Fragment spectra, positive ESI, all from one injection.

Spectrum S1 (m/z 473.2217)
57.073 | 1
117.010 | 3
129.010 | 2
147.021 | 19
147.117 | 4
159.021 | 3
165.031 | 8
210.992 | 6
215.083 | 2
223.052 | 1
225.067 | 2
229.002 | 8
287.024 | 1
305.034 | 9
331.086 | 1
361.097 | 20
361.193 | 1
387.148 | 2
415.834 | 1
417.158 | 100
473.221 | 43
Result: Candidate ion formulas, none certain: C23H39O6P2+, score 0.19. Losses from the precursor: C4H8 to 417.158. RT = 4.5 min

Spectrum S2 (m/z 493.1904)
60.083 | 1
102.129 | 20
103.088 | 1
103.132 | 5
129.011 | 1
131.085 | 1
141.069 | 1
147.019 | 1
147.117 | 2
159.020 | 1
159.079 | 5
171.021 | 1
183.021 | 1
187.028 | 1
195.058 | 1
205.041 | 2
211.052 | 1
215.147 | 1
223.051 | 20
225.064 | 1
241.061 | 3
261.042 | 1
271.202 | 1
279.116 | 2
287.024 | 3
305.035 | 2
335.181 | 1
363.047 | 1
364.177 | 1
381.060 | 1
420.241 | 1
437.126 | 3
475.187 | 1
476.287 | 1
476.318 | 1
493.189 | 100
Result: Low-mass fragments fit 147.117 C11H15+, 131.085 C10H11+, 102.129 C6H16N+. RT = 4.5 min

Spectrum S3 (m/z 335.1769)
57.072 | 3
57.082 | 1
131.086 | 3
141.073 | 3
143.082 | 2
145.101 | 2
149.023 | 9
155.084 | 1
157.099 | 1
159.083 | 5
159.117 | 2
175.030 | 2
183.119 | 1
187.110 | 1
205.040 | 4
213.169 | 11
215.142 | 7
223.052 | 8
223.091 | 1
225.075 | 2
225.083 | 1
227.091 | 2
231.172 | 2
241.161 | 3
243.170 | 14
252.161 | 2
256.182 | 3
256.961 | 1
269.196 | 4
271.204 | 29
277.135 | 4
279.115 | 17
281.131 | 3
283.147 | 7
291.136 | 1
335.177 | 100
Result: Ion formula probably C19H28O3P+. Possibly formed in the source. RT = 4.6 min

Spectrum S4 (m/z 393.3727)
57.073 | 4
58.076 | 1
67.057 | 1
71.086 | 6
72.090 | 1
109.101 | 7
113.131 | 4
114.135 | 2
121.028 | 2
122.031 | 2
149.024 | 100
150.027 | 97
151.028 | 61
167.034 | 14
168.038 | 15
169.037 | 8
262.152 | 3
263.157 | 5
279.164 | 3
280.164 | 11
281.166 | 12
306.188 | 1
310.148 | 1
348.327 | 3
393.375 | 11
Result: Low-mass fragments fit 109.101 C8H13+, 71.086 C5H11+. RT = 4.6 min

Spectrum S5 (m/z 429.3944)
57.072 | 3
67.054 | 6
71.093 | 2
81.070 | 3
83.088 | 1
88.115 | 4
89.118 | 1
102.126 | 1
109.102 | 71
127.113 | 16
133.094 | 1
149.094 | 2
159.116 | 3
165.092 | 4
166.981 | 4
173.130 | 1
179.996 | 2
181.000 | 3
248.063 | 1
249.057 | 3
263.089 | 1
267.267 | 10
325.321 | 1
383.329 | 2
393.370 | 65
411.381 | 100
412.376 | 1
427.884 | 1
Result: Low-mass fragments fit 127.113 C8H15O+, 109.102 C8H13+, 67.054 C5H7+. RT = 4.6 min

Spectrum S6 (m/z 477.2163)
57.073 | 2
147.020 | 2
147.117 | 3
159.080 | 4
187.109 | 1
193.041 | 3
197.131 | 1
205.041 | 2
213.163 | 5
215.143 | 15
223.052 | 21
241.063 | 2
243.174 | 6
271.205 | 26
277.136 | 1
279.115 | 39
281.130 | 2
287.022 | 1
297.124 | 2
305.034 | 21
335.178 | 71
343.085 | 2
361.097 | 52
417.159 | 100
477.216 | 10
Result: Candidate ion formulas, none certain: C31H29N2O3+, score 0.27. RT = 4.6 min

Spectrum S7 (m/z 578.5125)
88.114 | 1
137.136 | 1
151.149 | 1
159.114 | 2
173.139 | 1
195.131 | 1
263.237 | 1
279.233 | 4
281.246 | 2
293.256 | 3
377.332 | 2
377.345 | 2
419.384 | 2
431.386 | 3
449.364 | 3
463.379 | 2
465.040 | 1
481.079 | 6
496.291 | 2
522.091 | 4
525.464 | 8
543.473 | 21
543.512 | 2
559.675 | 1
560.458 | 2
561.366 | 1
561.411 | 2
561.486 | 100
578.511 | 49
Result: Likely formula C36H64O4 ([M+NH4]+, ion C36H68NO4+). Likely class: Fatty Acyls. A better scan would help confirm this. RT = 4.6 min.
Fragment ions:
561.486: C36H65O4+ loss of NH3
578.511: precursor

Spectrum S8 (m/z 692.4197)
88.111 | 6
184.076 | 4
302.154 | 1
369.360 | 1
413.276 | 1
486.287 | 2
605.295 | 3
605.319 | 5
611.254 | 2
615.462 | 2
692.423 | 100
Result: Candidate ion formulas, none certain: C38H64NO6P2+, score 0.08. Low-mass fragments fit 88.111 C5H14N+. RT = 4.6 min

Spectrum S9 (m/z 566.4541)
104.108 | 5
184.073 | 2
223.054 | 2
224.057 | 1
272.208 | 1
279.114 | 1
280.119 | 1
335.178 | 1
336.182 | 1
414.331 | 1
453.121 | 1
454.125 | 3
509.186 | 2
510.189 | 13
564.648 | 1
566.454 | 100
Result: Ion formula probably C30H65NO6P+. RT = 4.6 min

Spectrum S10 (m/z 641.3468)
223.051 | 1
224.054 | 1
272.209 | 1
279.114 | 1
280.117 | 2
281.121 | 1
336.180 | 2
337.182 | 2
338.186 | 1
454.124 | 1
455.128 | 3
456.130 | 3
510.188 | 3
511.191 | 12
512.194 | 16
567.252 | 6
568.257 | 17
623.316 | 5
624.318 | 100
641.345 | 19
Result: Not annotated. RT = 4.6 min

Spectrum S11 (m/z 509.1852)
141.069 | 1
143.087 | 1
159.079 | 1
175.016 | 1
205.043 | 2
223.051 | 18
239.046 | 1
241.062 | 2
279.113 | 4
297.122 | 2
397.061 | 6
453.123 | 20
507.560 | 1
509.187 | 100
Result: Likely metal adduct ion. RT = 4.7 min

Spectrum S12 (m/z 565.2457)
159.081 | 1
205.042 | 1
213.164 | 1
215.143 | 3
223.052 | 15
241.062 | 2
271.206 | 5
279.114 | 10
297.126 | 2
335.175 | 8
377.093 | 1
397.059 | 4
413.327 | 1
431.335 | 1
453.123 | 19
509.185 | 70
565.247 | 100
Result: Ion formula probably C29H43O7P2+. RT = 4.7 min.
Fragment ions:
215.143: C15H19O+
223.052: C11H12O3P+
271.206: C19H27O+
335.175: C12H33O6P2+
397.059: C17H19O7P2+
453.123: C21H27O7P2+
509.185: C25H35O7P2+ loss of C4H8
565.247: precursor

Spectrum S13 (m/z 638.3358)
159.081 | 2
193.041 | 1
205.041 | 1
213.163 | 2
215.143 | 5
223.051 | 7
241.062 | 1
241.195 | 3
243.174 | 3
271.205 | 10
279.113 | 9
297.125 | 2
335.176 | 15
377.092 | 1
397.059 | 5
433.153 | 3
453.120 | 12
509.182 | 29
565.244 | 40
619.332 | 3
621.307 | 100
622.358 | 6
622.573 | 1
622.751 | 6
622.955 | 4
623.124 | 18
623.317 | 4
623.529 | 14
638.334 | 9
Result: Unassigned. RT = 4.7 min

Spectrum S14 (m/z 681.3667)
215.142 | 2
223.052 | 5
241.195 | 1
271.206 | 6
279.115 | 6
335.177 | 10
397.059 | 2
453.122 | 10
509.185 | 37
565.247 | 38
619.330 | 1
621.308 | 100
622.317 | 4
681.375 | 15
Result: Candidate ion formulas, none certain: C30H58NaO15+, score 0.10. RT = 4.7 min

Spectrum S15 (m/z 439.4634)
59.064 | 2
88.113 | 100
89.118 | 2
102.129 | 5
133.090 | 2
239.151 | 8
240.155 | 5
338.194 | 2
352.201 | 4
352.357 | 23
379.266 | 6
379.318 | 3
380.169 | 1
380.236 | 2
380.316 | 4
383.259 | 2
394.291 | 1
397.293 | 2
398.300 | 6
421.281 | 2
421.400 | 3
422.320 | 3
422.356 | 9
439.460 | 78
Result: Ion formula probably C28H59N2O+. A better scan would help confirm this. RT = 4.8 min

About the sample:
Organism or sample type: Homo sapiens
Treatment: peak exercise
Method: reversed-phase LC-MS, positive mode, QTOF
Material: plasma
Clinical group: healthy control
Data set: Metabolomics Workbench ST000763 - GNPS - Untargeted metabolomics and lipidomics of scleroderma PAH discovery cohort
